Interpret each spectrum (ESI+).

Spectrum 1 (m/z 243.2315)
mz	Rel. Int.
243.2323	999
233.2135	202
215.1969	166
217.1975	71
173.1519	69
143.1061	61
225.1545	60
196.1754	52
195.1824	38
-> Ion formula probably C15H31O2+. Observed at 7.9 min.

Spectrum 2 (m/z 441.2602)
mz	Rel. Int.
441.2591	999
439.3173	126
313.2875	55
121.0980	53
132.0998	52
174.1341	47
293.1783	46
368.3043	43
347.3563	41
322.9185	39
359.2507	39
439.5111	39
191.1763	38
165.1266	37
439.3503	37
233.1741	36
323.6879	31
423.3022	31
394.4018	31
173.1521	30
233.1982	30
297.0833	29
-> Ion formula probably C27H37O5+. This scan alone may not settle the call. Observed at 8.0 min.

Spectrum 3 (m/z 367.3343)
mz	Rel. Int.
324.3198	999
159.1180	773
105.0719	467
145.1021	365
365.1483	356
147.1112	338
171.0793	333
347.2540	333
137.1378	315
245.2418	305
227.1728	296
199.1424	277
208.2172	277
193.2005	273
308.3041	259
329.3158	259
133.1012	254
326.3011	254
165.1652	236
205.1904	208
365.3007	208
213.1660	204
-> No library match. Formula: undetermined. Fragments with one fitting formula: 147.1112 C6H15N2O2+, 145.1021 C11H13+, 133.1012 C10H13+. Observed at 8.0 min.

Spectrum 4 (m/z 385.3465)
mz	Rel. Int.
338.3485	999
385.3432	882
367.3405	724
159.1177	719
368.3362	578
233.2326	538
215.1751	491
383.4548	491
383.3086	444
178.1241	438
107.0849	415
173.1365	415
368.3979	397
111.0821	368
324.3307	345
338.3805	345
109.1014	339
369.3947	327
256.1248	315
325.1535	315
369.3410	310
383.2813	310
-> Ion formula probably C27H45O+. Much of the strong signal is not assigned to this ion. Observed at 8.0 min.

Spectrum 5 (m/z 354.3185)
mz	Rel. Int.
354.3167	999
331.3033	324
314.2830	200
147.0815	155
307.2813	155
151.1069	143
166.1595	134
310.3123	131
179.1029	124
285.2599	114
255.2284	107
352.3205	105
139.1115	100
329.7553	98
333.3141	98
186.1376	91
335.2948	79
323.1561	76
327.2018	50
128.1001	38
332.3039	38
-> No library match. Formula: undetermined. Fragments with one fitting formula: 166.1595 C11H20N+, 151.1069 C5H15N2O3+. Observed at 8.0 min.

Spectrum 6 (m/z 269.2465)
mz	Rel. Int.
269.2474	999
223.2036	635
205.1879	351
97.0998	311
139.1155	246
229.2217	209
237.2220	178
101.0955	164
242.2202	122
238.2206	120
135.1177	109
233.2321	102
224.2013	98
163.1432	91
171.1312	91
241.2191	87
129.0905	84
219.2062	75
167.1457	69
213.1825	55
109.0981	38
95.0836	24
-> Likely the lipid FA 15:1 ethyl ester (C17H32O2, [M+H]+). Observed at 8.1 min.

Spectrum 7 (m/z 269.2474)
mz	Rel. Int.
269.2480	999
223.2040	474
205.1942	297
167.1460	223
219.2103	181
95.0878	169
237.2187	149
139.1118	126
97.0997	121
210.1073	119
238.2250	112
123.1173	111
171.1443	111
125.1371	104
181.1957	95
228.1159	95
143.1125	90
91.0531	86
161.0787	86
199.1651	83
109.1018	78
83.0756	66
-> C17H33O2+; most likely C17H32O2 as [M+H]+. No structure assigned. Observed at 8.1 min.
Peak assignments: 91.0531 C7H7+; 97.0997 C7H13+; 109.1018 C8H13+; 123.1173 C9H15+; 139.1118 C9H15O+; 181.1957 C13H25+ loss of C4H8O2; 205.1942 C15H25+ loss of C2H8O2; 219.2103 C16H27+ loss of CH6O2; 223.2040 C15H27O+ loss of C2H6O; 269.2480 C17H33O2+ precursor

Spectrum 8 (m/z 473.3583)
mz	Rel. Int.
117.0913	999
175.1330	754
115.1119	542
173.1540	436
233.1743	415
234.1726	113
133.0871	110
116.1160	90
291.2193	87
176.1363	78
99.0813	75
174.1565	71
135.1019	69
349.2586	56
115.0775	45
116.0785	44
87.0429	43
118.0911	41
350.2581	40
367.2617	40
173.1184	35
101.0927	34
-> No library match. Formula: undetermined. Fragments with one fitting formula: 135.1019 C6H15O3+, 99.0813 C6H11O+. Observed at 8.1 min.

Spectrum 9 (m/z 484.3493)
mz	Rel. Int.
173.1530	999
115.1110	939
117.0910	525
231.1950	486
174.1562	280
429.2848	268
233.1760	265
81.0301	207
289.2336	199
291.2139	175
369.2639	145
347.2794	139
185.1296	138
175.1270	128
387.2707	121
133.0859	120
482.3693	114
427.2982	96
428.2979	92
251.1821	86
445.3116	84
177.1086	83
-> C23H50NO9+; most likely C23H46O9 as [M+NH4]+. No structure assigned. This scan alone may not settle the call. Observed at 8.1 min.
Peak assignments: 115.1110 C7H15O+; 117.0910 C6H13O2+; 133.0859 C6H13O3+; 173.1530 C10H21O2+; 231.1950 C13H27O3+; 233.1760 C12H25O4+; 291.2139 C15H31O5+; 347.2794 C19H39O5+; 369.2639 C21H37O5+; 387.2707 C21H39O6+ loss of C2H11NO3

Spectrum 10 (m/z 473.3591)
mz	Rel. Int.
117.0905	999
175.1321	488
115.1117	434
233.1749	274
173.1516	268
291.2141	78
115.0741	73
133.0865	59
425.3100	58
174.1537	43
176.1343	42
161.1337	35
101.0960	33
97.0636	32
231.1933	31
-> Ion formula probably C30H49O4+. This scan alone may not settle the call. Observed at 8.1 min.
Peak assignments: 115.0741 C6H11O2+; 115.1117 C7H15O+; 117.0905 C6H13O2+; 175.1321 C9H19O3+; 233.1749 C12H25O4+

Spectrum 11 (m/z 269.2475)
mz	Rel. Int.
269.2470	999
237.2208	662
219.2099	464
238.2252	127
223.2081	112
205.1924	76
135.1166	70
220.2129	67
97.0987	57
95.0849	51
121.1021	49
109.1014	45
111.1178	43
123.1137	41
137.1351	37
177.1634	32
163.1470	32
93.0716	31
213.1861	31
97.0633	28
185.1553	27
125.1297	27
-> Tentatively the lipid FA 16:1 methyl ester (C17H32O2, [M+H]+). Observed at 8.1 min.
Peak assignments: 95.0849 C7H11+; 109.1014 C8H13+; 111.1178 C8H15+; 121.1021 C9H13+; 135.1166 C10H15+; 213.1861 C13H25O2+ loss of C4H8; 219.2099 C16H27+ loss of CH6O2; 237.2208 C16H29O+ loss of CH4O; 269.2470 C17H33O2+ precursor

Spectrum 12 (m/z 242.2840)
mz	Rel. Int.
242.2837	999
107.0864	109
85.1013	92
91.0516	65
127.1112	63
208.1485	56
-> Ion formula C16H36N+; adduct and structure open. Observed at 8.2 min.

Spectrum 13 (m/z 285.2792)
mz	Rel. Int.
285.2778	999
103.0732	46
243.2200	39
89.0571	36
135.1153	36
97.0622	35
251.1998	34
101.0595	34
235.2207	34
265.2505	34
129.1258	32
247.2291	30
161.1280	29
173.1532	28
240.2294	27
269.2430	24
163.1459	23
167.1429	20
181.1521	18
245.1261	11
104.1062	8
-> Ion formula C18H37O2+; adduct and structure open. This scan alone may not settle the call. Observed at 8.2 min.

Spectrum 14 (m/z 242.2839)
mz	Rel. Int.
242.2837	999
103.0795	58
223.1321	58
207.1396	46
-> Ion formula C16H36N+; adduct and structure open. Observed at 8.2 min.

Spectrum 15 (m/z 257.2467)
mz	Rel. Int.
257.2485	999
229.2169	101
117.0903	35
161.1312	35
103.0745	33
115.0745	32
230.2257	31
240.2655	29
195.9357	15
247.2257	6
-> [M+H]+ of C16H32O2; a weak lead is Ethyl myristate, CCCCCCCCCCCCCC(=O)OCC or something close to it. Observed at 8.2 min.
Peak assignments: 103.0745 C5H11O2+; 115.0745 C6H11O2+; 117.0903 C6H13O2+; 229.2169 C14H29O2+ loss of C2H4; 257.2485 C16H33O2+ precursor
Structure candidates for C16H32O2 [M+H]+, most likely first: Ethyl myristate, CCCCCCCCCCCCCC(=O)OCC (0.53); Methyl pentadecanoate, CCCCCCCCCCCCCCC(=O)OC (0.12); undecyl pentanoate, CCCCCCCCCCCOC(=O)CCCC (0.03); decyl 4-methylpentanoate, CCCCCCCCCCOC(=O)CCC(C)C (0.03); something else (0.29)

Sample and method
Organism or sample type: Homo sapiens
Instrument: maXis
Preparation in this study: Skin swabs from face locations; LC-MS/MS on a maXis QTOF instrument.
Treatment: Colgate facial cleanser
Time: day 14, 0 hours after use
Material: facial skin swab
Study: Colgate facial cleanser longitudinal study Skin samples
